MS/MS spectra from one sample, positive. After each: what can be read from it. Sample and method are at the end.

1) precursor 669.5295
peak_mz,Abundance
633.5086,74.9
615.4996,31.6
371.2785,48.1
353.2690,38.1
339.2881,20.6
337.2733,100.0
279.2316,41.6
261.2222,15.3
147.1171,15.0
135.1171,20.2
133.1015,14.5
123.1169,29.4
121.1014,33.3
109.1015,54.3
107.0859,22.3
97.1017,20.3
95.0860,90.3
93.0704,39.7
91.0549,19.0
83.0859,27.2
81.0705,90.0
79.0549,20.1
Tentative composition C39H73O8+. Elutes at 11.5 min.
Fragment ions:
m/z 79.0549 C6H7+
m/z 81.0705 C6H9+
m/z 83.0859 C6H11+
m/z 91.0549 C7H7+
m/z 93.0704 C7H9+
m/z 95.0860 C7H11+
m/z 97.1017 C7H13+
m/z 107.0859 C8H11+
m/z 109.1015 C8H13+
m/z 121.1014 C9H13+
m/z 123.1169 C9H15+
m/z 133.1015 C10H13+
m/z 135.1171 C10H15+
m/z 147.1171 C11H15+
m/z 261.2222 C18H29O+
m/z 353.2690 C21H37O4+
m/z 615.4996 C39H67O5+ (3 H2O lost)

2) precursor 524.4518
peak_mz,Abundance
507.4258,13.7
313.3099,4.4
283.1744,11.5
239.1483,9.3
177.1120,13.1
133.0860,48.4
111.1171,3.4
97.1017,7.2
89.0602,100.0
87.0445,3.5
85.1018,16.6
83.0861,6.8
Tentatively CCCCCCCCCCCCCCCCOCCOCCOCCOCCOCCOCCO or a related isomer (C28H58O7, [M+NH4]+). Likely class: Organooxygen compounds. Elutes at 11.7 min.
Fragment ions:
m/z 83.0861 C6H11+
m/z 85.1018 C6H13+
m/z 97.1017 C7H13+
m/z 507.4258 C28H59O7+ (NH3 lost)
Ranked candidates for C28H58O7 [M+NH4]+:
CCCCCCCCCCCCCCCCOCCOCCOCCOCCOCCOCCO 0.56
other 0.44

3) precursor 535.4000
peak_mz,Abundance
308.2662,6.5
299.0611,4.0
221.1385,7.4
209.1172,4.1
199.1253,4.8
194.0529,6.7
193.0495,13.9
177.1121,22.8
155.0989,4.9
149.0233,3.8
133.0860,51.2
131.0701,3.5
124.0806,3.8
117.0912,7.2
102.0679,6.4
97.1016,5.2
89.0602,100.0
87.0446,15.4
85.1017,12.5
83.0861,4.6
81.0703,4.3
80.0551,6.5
Low-mass fragments fit 133.0860 C6H13O3+, 117.0912 C6H13O2+, 97.1016 C7H13+, 89.0602 C4H9O2+, 87.0446 C4H7O2+, 85.1017 C6H13+. Often a marker: 133.0860 (polyethylene glycol unit), 89.0602 (polyethylene glycol unit); isomers are possible. Elutes at 11.5 min.

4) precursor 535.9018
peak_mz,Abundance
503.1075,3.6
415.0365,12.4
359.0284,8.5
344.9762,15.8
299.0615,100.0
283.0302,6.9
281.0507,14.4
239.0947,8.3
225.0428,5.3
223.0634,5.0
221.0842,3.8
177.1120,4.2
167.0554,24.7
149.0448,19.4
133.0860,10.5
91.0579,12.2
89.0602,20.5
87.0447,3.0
Low-mass fragments fit 149.0448 C5H9O5+, 133.0860 C6H13O3+, 89.0602 C4H9O2+. Often a marker: 89.0602 (polyethylene glycol unit); isomers are possible. Elutes at 11.6 min.

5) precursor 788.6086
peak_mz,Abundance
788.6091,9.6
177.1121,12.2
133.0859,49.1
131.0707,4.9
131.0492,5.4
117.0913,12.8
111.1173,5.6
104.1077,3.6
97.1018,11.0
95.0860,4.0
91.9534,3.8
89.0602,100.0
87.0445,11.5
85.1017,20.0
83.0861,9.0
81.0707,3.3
Tentatively CCCCCCCCCCCCCCCCOCCOCCOCCOCCOCCOCCOCCOCCOCCOCCOCCOCCO or a related isomer (C40H82O13, [M+NH4]+). Likely class: Organooxygen compounds. Elutes at 11.6 min.
Fragment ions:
m/z 83.0861 C6H11+
m/z 85.1017 C6H13+
m/z 87.0445 C4H7O2+
m/z 89.0602 C4H9O2+
m/z 97.1018 C7H13+
m/z 111.1173 C8H15+
m/z 117.0913 C6H13O2+
m/z 131.0492 C9H7O+
m/z 131.0707 C6H11O3+
m/z 133.0859 C6H13O3+
m/z 177.1121 C8H17O4+
m/z 788.6091 C40H86NO13+ (precursor)
Ranked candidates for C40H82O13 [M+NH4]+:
CCCCCCCCCCCCCCCCOCCOCCOCCOCCOCCOCCOCCOCCOCCOCCOCCOCCO 0.38
CCCCCCCCC(CCCCCC)COCCOCCOCCOCCOCCOCCOCCOCCOCCOCCOCCOCCO 0.05
CCCCCCCCCCCCC(CC)COCCOCCOCCOCCOCCOCCOCCOCCOCCOCCOCCOCCO 0.04
other 0.53

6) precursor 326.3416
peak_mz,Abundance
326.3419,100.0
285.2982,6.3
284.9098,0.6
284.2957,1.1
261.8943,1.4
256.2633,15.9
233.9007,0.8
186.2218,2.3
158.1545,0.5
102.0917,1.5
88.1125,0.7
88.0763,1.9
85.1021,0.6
[M+H]+ of C21H43NO; probably amylamine-C16:0, CCCCCCCCCCCCCCCC(=O)NCCCCC or a near isomer. Elutes at 11.9 min.
Fragment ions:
m/z 88.0763 C4H10NO+
m/z 88.1125 C5H14N+
m/z 102.0917 C5H12NO+
m/z 186.2218 C12H28N+
m/z 256.2633 C16H34NO+ (C5H10 lost)
m/z 284.2957 C18H38NO+ (C3H6 lost)
m/z 326.3419 C21H44NO+ (precursor)
Ranked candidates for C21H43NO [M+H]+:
N-(3-methylbutyl)hexadecanamide, CCCCCCCCCCCCCCCC(=O)NCCC(C)C 0.09
amylamine-C16:0, CCCCCCCCCCCCCCCC(=O)NCCCCC 0.06
CCCCCCCCCCCCCCCC(=O)NCC(C)CC (in silico) 0.04
other 0.81

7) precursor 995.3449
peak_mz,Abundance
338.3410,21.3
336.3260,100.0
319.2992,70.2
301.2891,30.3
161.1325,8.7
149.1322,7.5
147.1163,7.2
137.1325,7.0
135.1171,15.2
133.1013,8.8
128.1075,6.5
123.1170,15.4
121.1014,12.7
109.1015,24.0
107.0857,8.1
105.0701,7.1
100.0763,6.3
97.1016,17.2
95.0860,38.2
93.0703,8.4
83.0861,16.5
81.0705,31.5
Low-mass fragments fit 161.1325 C12H17+, 137.1325 C10H17+, 135.1171 C10H15+, 133.1013 C10H13+, 128.1075 C7H14NO+, 123.1170 C9H15+, 121.1014 C9H13+, 109.1015 C8H13+, 107.0857 C8H11+, 105.0701 C8H9+, 100.0763 C5H10NO+, 97.1016 C7H13+, 95.0860 C7H11+, 93.0703 C7H9+, 83.0861 C6H11+, 81.0705 C6H9+. Elutes at 12.1 min.

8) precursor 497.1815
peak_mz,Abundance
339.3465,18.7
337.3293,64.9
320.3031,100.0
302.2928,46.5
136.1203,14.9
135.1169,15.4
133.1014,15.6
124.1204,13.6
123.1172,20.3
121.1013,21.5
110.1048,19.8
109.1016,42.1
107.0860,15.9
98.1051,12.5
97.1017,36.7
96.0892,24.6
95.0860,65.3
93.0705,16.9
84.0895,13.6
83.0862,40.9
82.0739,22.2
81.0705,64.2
Low-mass fragments fit 135.1169 C10H15+, 133.1014 C10H13+, 123.1172 C9H15+, 121.1013 C9H13+, 109.1016 C8H13+, 107.0860 C8H11+, 97.1017 C7H13+, 95.0860 C7H11+, 93.0705 C7H9+, 83.0862 C6H11+, 81.0705 C6H9+. Elutes at 12.2 min.

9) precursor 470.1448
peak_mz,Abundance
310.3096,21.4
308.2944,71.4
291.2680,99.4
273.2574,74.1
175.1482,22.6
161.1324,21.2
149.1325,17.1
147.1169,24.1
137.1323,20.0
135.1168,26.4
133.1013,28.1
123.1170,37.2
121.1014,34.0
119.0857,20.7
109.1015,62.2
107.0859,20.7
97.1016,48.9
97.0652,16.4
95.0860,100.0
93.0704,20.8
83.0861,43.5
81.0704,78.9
Low-mass fragments fit 149.1325 C11H17+, 147.1169 C11H15+, 135.1168 C10H15+, 133.1013 C10H13+, 123.1170 C9H15+, 121.1014 C9H13+, 119.0857 C9H11+, 109.1015 C8H13+, 107.0859 C8H11+, 97.1016 C7H13+, 97.0652 C6H9O+, 95.0860 C7H11+, 93.0704 C7H9+, 83.0861 C6H11+, 81.0704 C6H9+. Elutes at 11.6 min.

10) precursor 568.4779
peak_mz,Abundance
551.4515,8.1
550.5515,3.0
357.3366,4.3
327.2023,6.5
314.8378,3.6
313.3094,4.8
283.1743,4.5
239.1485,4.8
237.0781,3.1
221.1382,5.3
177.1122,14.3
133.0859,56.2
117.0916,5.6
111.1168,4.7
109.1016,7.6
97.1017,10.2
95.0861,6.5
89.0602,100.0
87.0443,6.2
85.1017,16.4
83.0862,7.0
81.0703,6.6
Tentatively CCCCCCCCCCCCCCCCOCCOCCOCCOCCOCCOCCOCCO or a related isomer (C30H62O8, [M+NH4]+). Likely class: Organooxygen compounds. Elutes at 11.7 min.
Fragment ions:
m/z 81.0703 C6H9+
m/z 83.0862 C6H11+
m/z 85.1017 C6H13+
m/z 87.0443 C4H7O2+
m/z 95.0861 C7H11+
m/z 97.1017 C7H13+
m/z 109.1016 C8H13+
m/z 111.1168 C8H15+
m/z 117.0916 C6H13O2+
m/z 327.2023 C14H31O8+
Ranked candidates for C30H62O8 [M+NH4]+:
CCCCCCCCCCCCCCCCOCCOCCOCCOCCOCCOCCOCCO 0.69
other 0.31

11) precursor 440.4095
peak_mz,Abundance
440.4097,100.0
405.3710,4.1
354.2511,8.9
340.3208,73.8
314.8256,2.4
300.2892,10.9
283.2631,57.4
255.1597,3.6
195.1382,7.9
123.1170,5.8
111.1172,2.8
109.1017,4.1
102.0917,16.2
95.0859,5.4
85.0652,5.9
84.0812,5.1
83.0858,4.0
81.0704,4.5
C27H54NO3+; most likely C27H53NO3 as [M+H]+. No structure assigned. Elutes at 11.7 min.

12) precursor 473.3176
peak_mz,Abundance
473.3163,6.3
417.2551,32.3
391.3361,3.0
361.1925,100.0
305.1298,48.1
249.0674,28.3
C29H46O3P+; most likely C29H45O3P as [M+H]+. No structure assigned. Elutes at 11.8 min.

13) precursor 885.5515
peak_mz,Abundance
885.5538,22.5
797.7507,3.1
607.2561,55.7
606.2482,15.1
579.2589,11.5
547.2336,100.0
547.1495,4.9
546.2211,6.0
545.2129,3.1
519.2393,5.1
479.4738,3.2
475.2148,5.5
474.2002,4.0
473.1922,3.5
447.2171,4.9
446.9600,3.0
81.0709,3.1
Tentative composition C55H73N4O6+. Elutes at 11.7 min.

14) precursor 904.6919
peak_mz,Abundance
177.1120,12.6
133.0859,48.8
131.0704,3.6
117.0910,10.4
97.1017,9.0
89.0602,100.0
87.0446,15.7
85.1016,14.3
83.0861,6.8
C46H98NO15+; most likely C46H94O15 as [M+NH4]+. No structure assigned. Likely class: Organooxygen compounds. Elutes at 12.3 min.
Fragment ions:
m/z 83.0861 C6H11+
m/z 85.1016 C6H13+
m/z 87.0446 C4H7O2+
m/z 89.0602 C4H9O2+
m/z 97.1017 C7H13+
m/z 117.0910 C6H13O2+
m/z 133.0859 C6H13O3+
m/z 177.1120 C8H17O4+
Ranked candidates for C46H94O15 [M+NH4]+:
CCCCCCCCCCCCCCCCCCOCCOCCOCCOCCOCCOCCOCCOCCOCCOCCOCCOCCOCCOCCO 0.48
other 0.52

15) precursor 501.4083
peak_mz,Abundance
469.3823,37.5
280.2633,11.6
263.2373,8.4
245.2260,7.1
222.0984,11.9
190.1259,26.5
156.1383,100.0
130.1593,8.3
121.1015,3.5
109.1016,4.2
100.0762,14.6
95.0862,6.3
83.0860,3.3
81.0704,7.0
Low-mass fragments fit 156.1383 C9H18NO+, 130.1593 C8H20N+, 100.0762 C5H10NO+, 95.0862 C7H11+, 81.0704 C6H9+. Formula candidates: C28H57N2O3S+, score 0.10. Elutes at 11.9 min.

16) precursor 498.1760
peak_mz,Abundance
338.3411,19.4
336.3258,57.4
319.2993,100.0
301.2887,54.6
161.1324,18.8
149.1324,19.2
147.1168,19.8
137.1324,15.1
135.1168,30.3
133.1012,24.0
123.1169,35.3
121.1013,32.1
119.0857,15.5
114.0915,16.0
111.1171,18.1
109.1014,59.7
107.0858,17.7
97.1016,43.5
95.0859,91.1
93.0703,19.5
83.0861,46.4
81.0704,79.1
Low-mass fragments fit 149.1324 C11H17+, 147.1168 C11H15+, 137.1324 C10H17+, 135.1168 C10H15+, 133.1012 C10H13+, 123.1169 C9H15+, 121.1013 C9H13+, 119.0857 C9H11+, 114.0915 C6H12NO+, 111.1171 C8H15+, 109.1014 C8H13+, 107.0858 C8H11+, 97.1016 C7H13+, 95.0859 C7H11+, 93.0703 C7H9+, 83.0861 C6H11+, 81.0704 C6H9+. Elutes at 12.1 min.

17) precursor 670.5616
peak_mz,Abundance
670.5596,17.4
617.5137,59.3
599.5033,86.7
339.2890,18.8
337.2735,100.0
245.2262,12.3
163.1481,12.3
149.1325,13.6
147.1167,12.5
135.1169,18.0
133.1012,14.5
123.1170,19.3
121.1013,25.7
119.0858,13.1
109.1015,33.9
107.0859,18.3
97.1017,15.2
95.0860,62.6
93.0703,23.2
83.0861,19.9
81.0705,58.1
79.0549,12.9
Ion formula C39H76NO7+; adduct and structure open. Elutes at 11.8 min.
Fragment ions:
m/z 79.0549 C6H7+
m/z 81.0705 C6H9+
m/z 83.0861 C6H11+
m/z 93.0703 C7H9+
m/z 95.0860 C7H11+
m/z 97.1017 C7H13+
m/z 107.0859 C8H11+
m/z 109.1015 C8H13+
m/z 119.0858 C9H11+
m/z 121.1013 C9H13+
m/z 123.1170 C9H15+
m/z 133.1012 C10H13+
m/z 135.1169 C10H15+
m/z 147.1167 C11H15+
m/z 149.1325 C11H17+
m/z 163.1481 C12H19+
m/z 245.2262 C18H29+
m/z 599.5033 C39H67O4+ (H9NO3 lost)
m/z 670.5596 C39H76NO7+ (precursor)

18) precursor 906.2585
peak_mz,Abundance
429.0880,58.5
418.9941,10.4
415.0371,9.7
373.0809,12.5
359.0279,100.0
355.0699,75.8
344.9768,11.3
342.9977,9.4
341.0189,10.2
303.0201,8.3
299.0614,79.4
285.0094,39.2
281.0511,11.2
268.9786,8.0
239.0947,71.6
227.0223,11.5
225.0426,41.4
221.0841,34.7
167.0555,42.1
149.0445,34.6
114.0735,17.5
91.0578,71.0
Low-mass fragments fit 149.0445 C5H9O5+. Elutes at 11.6 min.

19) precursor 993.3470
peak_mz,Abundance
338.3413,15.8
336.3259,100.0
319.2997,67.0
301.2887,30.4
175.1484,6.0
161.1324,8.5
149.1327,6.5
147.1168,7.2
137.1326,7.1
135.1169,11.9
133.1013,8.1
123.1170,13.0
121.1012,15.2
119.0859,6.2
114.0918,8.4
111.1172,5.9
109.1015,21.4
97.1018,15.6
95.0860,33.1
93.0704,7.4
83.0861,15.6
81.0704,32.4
Low-mass fragments fit 149.1327 C11H17+, 147.1168 C11H15+, 137.1326 C10H17+, 135.1169 C10H15+, 133.1013 C10H13+, 123.1170 C9H15+, 121.1012 C9H13+, 119.0859 C9H11+, 114.0918 C6H12NO+, 111.1172 C8H15+, 109.1015 C8H13+, 97.1018 C7H13+, 95.0860 C7H11+, 93.0704 C7H9+, 83.0861 C6H11+, 81.0704 C6H9+. Elutes at 12.1 min.

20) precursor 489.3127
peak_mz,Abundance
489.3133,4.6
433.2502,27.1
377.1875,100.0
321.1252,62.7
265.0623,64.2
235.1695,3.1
C29H46O4P+; most likely C29H45O4P as [M+H]+. No structure assigned. Likely class: Organic phosphoric acids and derivatives. Elutes at 12.0 min.
Fragment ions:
m/z 265.0623 C13H14O4P+
m/z 321.1252 C17H22O4P+
m/z 433.2502 C25H38O4P+ (C4H8 lost)
m/z 489.3133 C29H46O4P+ (precursor)
Ranked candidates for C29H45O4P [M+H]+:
bis(2,4-ditert-butylphenyl) methyl phosphate, COP(=O)(Oc1ccc(C(C)(C)C)cc1C(C)(C)C)Oc1ccc(C(C)(C)C)cc1C(C)(C)C 0.30
Cc1cc(C(C)(C)C)c(OP(=O)(O)Oc2ccc(C(C)(C)C)cc2C(C)(C)C)c(C(C)(C)C)c1 (in silico) 0.08
other 0.62

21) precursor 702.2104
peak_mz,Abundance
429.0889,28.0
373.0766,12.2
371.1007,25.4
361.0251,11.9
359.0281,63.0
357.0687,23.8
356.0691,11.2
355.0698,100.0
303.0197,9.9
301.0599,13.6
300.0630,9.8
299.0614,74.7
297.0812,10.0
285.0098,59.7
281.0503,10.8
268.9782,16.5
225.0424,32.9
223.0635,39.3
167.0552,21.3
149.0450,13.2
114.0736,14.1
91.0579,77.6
Low-mass fragments fit 149.0450 C5H9O5+. Elutes at 12.0 min.

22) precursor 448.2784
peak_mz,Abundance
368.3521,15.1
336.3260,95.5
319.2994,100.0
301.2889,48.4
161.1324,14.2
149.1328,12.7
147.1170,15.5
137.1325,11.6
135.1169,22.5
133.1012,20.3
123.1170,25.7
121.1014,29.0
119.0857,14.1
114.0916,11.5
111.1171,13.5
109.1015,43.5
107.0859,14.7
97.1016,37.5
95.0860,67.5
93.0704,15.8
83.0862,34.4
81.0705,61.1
Low-mass fragments fit 149.1328 C11H17+, 147.1170 C11H15+, 137.1325 C10H17+, 135.1169 C10H15+, 133.1012 C10H13+, 123.1170 C9H15+, 121.1014 C9H13+, 119.0857 C9H11+, 114.0916 C6H12NO+, 111.1171 C8H15+, 109.1015 C8H13+, 107.0859 C8H11+, 97.1016 C7H13+, 95.0860 C7H11+, 93.0704 C7H9+, 83.0862 C6H11+, 81.0705 C6H9+. Elutes at 11.8 min.

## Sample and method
Acquired on: Q Exactive
Run type: blank
Dataset: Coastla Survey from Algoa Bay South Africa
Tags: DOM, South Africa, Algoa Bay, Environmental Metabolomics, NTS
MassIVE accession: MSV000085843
